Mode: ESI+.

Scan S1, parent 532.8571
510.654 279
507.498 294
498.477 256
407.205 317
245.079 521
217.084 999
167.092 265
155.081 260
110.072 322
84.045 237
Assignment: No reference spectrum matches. Formula: undetermined. By mass alone: 84.045 C4H6NO+. Retention time: 102 s.

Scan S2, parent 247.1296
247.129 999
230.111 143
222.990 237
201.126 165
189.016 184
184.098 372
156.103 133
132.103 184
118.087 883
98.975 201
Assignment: Tentative composition C10H19N2O5+. Retention time: 33 s.

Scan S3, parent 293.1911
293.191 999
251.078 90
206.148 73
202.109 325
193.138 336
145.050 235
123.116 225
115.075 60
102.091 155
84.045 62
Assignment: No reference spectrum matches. Formula: undetermined. By mass alone: 123.116 C9H15+. Retention time: 108 s.

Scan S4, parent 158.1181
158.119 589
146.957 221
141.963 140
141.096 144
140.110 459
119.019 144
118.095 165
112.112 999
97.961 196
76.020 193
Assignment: Composition C8H16NO2+; not identified further. Retention time: 94 s.

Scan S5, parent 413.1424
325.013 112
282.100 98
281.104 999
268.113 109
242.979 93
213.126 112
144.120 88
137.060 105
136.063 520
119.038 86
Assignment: Tentatively N6-Threonylcarbamoyladenosine, CC(O)C(NC(=O)Nc1ncnc2c1ncn2C1OC(CO)C(O)C1O)C(=O)O (C15H20N6O8, [M+H]+). Class: Purine nucleosides. Retention time: 101 s.
Annotated peaks: 136.063 = C5H6N5+; 137.060 = C8H9O2+; 213.126 = C13H15N3+•; 282.100 = C14H12N5O2+ loss of CH9NO6
Candidates for C15H20N6O8 [M+H]+, with the chance of each: N6-Threonylcarbamoyladenosine, CC(O)C(NC(=O)Nc1ncnc2c1ncn2C1OC(CO)C(O)C1O)C(=O)O, p=0.55; other, p=0.45

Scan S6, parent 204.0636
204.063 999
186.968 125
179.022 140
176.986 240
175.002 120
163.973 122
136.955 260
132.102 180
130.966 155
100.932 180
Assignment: Composition C9H11NNaO3+; not identified further. Another ion of the same compound would help confirm this. Retention time: 33 s.

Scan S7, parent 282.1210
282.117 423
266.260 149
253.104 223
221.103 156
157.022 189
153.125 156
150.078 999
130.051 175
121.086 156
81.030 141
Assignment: Tentative composition C11H16N5O4+. A better scan would help confirm this. Retention time: 82 s.

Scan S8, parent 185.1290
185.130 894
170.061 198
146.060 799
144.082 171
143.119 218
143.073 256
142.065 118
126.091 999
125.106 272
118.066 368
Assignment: Tentatively N-[3-(2-oxopyrrolidin-1-yl)propyl]acetamide, CC(=O)NCCCN1CCCC1=O (C9H16N2O2, [M+H]+). Retention time: 88 s.

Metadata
Species: Homo sapiens
Instrument: maXis 4G
Preparation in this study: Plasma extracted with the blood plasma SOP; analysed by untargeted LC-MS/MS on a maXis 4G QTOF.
Material: blood plasma
Clinical group: healthy
Study: Nobel twin study blood plasma
